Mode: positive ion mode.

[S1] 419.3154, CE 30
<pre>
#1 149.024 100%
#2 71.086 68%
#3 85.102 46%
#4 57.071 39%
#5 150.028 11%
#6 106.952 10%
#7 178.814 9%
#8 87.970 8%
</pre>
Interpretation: Likely formula C26H42O4 ([M+H]+, ion C26H43O4+). Likely class: Benzene and substituted derivatives. Observed at 39.2 min.
Ranked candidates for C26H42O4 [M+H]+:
  Diisononyl phthalate, CC(C)CCCCCCOC(=O)c1ccccc1C(=O)OCCCCCCC(C)C (30%)
  Bis(3,5,5-trimethylhexyl) phthalate, CC(CCOC(=O)c1ccccc1C(=O)OCCC(C)CC(C)(C)C)CC(C)(C)C (5%)
  bis(2,4-dimethylheptyl) benzene-1,2-dicarboxylate, CCCC(C)CC(C)COC(=O)c1ccccc1C(=O)OCC(C)CC(C)CCC (3%)
  none of these (62%)

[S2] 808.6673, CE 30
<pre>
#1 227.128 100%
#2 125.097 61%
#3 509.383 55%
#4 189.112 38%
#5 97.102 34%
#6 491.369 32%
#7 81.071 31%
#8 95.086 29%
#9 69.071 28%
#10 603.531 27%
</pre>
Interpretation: Tentative composition C48H90NO8+. Observed at 39.2 min.

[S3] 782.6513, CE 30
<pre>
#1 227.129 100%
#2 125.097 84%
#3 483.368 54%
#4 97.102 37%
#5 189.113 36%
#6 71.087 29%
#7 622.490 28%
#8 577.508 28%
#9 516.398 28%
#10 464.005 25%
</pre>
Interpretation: Composition C46H88NO8+; not identified further. Likely class: Glycerolipids. A better scan would help confirm this. Observed at 39.1 min.

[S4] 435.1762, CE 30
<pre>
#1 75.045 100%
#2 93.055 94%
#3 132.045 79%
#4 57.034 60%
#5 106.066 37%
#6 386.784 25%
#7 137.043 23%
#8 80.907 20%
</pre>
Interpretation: Tentative composition C21H27N2O8+. Observed at 39.1 min.
Ranked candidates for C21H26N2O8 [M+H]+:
  O=C(Nc1ccc(Cc2ccc(NC(=O)OCC(O)CO)cc2)cc1)OCC(O)CO (in silico) (18%)
  none of these (82%)

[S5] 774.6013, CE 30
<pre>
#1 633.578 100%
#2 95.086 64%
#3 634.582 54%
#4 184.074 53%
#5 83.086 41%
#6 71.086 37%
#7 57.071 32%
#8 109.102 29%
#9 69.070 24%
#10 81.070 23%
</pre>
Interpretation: Composition C43H85NO8P+; not identified further. Likely class: Glycerophospholipids. Observed at 39.0 min.

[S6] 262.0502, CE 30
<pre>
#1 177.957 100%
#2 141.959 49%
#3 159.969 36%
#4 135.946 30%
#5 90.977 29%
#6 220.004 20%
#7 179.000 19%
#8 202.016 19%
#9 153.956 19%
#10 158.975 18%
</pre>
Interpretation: Likely inorganic or metal-containing ion. Observed at 39.8 min.

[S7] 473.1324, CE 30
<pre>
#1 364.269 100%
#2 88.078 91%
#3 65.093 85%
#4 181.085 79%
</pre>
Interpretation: Tentative composition C21H26KN2O8+. Another ion of the same compound would help confirm this. Much of the strong signal is not assigned to this ion. Observed at 39.1 min.

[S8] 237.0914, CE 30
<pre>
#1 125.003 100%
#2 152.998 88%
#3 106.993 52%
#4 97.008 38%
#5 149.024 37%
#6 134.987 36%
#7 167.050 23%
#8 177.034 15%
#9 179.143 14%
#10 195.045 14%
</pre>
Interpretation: No confident formula. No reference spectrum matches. The spectrum may be mixed. Observed at 39.2 min.

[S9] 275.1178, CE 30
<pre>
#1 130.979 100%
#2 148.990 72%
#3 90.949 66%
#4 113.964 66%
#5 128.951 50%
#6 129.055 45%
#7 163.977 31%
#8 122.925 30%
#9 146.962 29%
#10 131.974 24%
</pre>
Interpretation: Likely iron adduct ion: FeC11H25NO3+. Observed at 39.8 min.

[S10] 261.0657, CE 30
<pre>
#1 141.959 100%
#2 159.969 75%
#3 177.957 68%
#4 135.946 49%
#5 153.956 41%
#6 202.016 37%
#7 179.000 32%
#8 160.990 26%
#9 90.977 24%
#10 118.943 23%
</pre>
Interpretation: Likely iron adduct ion: FeC9H19NO4+. Observed at 39.1 min.

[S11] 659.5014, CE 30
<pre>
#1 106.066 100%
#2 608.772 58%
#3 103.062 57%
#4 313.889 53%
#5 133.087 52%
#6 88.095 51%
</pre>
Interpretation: Composition C39H72KO5+; not identified further. Another ion of the same compound would help confirm this. Much of the strong signal is not assigned to this ion. Observed at 39.4 min.

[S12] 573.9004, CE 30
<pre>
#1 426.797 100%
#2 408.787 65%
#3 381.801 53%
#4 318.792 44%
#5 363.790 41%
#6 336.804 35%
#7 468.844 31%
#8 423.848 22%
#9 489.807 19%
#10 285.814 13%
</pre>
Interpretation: Likely inorganic or metal-containing ion. Observed at 39.8 min.

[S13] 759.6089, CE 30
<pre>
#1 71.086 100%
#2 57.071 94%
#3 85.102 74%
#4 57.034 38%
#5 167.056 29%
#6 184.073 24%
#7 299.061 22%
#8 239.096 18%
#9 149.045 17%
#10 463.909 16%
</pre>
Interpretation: No confident formula. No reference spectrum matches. Observed at 38.9 min.

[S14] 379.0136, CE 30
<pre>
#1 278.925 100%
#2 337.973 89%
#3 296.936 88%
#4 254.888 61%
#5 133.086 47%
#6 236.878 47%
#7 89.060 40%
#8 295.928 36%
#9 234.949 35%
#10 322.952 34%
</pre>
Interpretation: Likely inorganic or metal-containing ion. Observed at 39.4 min.

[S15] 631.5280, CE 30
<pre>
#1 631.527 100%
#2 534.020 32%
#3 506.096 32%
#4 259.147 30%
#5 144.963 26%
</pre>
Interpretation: Composition C38H72NaO5+; not identified further. Another ion of the same compound would help confirm this. Observed at 39.6 min.

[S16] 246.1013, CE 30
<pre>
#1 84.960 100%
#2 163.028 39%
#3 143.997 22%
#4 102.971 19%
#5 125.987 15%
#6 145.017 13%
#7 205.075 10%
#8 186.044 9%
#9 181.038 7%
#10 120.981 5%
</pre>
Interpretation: Likely calcium adduct ion: CaC9H20NO4+. Observed at 39.5 min.

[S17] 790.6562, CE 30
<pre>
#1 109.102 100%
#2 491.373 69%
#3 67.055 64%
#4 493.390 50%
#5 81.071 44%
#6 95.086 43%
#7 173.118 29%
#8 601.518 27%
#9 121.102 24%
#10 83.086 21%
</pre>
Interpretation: Fragments: 493.390 C30H53O5+, 109.102 C8H13+, 81.071 C6H9+, 67.055 C5H7+. Likely formula C48H84O7 ([M+NH4]+, ion C48H88NO7+). Likely class: Glycerolipids. Observed at 39.0 min.

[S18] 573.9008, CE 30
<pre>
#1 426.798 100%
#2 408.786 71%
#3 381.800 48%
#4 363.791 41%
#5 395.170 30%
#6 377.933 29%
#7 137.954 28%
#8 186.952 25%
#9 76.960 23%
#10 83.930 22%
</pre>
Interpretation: Likely inorganic or metal-containing ion. Observed at 39.3 min.

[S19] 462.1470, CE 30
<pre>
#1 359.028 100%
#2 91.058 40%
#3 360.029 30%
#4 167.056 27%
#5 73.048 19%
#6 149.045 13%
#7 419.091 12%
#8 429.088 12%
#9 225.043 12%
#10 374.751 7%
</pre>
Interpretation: Likely siloxane background ion. Observed at 39.0 min.

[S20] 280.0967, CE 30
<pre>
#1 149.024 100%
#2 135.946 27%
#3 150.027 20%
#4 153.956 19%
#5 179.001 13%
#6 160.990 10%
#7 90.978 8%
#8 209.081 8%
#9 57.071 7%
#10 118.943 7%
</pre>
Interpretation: Ranked ion formulas (unconfirmed): C17H14NO3+ (score 0.22, explains 29%). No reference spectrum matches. Observed at 39.6 min.

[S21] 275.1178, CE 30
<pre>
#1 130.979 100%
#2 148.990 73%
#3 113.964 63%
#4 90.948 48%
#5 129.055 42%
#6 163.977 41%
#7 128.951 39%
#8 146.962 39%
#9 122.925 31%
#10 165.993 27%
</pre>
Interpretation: Likely iron adduct ion: FeC11H25NO3+. Observed at 39.2 min.

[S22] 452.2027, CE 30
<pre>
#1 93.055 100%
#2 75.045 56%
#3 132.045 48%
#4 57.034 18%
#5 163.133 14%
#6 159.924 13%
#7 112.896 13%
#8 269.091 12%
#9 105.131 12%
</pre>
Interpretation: Likely formula C21H26N2O8 ([M+NH4]+, ion C21H30N3O8+). Likely class: Benzene and substituted derivatives. A better scan would help confirm this. Observed at 39.2 min.
Ranked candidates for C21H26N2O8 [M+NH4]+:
  O=C(Nc1ccc(Cc2ccc(NC(=O)OCC(O)CO)cc2)cc1)OCC(O)CO (in silico) (17%)
  O=C(Nc1ccc(Cc2ccc(NC(=O)OC(CO)CO)cc2)cc1)OC(CO)CO (5%)
  none of these (78%)

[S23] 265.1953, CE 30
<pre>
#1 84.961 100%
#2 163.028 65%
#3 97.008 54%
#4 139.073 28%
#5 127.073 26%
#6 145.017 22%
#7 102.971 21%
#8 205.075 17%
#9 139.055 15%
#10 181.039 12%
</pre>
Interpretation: No confident formula. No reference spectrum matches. The spectrum may be mixed. Observed at 39.7 min.

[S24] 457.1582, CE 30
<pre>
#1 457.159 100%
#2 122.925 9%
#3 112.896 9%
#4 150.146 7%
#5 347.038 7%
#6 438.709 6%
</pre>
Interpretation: Tentative composition C21H26N2NaO8+. Another ion of the same compound would help confirm this. Observed at 39.0 min.

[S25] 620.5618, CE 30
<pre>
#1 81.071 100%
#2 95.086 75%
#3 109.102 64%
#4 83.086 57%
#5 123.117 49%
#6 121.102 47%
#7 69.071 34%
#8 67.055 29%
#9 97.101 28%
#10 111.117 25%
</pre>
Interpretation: Ranked ion formulas (unconfirmed): C39H74NO4+ (score 0.81, explains 60%). The first would be C39H70O4 as [M+NH4]+. If C39H74NO4+: peaks explained: 109.102 C8H13+, 95.086 C7H11+, 81.071 C6H9+. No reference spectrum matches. Observed at 39.5 min.

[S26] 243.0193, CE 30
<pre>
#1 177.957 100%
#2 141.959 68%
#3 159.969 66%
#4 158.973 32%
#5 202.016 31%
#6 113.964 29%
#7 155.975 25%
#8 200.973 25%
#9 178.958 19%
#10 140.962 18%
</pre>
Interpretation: Likely inorganic or metal-containing ion. Observed at 39.3 min.

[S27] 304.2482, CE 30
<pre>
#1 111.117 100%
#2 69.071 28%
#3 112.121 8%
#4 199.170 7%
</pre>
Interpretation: Assigned ions: 199.170 C12H23O2+, 111.117 C8H15+, 69.071 C5H9+. [M+NH4]+ of C16H30O4, probably 2,2,4-Trimethyl-1,3-pentadienol diisobutyrate, CC(C)C(=O)OCC(C)(C)C(OC(=O)C(C)C)C(C)C. Likely class: Carboxylic acids and derivatives. Observed at 39.6 min.
Ranked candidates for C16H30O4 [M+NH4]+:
  2,2,4-Trimethyl-1,3-pentadienol diisobutyrate, CC(C)C(=O)OCC(C)(C)C(OC(=O)C(C)C)C(C)C (87%)
  (3-butanoyloxy-2,2,4-trimethylpentyl) butanoate, CCCC(=O)OCC(C)(C)C(OC(=O)CCC)C(C)C (4%)
  none of these (9%)

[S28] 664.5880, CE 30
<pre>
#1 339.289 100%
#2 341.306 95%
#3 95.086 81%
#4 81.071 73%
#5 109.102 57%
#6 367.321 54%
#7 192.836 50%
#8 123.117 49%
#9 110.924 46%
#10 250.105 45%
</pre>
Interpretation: Fragment formulas: 341.306 C21H41O3+, 95.086 C7H11+. Tentative composition C41H78NO5+. Observed at 39.2 min.

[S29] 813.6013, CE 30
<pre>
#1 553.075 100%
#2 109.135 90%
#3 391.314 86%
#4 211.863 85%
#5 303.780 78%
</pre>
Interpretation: Tentative composition C48H86KO7+. Another ion of the same compound would help confirm this. Much of the strong signal is not assigned to this ion. Observed at 39.8 min.

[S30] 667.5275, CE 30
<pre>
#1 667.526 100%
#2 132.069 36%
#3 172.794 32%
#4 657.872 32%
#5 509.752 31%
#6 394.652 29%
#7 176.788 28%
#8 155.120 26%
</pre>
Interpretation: Likely inorganic or metal-containing ion. Observed at 39.0 min.

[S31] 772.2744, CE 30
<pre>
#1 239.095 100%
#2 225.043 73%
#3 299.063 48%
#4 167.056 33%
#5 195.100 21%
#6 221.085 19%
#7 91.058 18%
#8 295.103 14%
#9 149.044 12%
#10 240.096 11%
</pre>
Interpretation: Likely siloxane background ion. The spectrum may be mixed. Observed at 39.8 min.

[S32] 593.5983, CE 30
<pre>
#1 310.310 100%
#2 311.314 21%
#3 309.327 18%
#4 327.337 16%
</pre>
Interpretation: Composition C38H77N2O2+; not identified further. Observed at 39.6 min.

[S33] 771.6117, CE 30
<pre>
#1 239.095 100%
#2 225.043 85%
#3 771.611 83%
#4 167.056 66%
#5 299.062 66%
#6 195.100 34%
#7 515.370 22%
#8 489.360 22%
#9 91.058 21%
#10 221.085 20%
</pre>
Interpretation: Composition C46H84NaO7+; not identified further. Another ion of the same compound would help confirm this. Much of the strong signal is not assigned to this ion. The spectrum may be mixed. Observed at 39.8 min.

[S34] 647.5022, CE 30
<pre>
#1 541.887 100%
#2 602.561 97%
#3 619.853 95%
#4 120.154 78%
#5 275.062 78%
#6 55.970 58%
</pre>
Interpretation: Composition C38H72KO5+; not identified further. Another ion of the same compound would help confirm this. Much of the strong signal is not assigned to this ion. Observed at 39.2 min.

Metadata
Organism listed for the study: Reticulitermes speratus
Instrument: Q Exactive
Run details: organism: Reticulitermes speratus; tissue: Soldier midgut content; isolate: SMC_MT552
Repository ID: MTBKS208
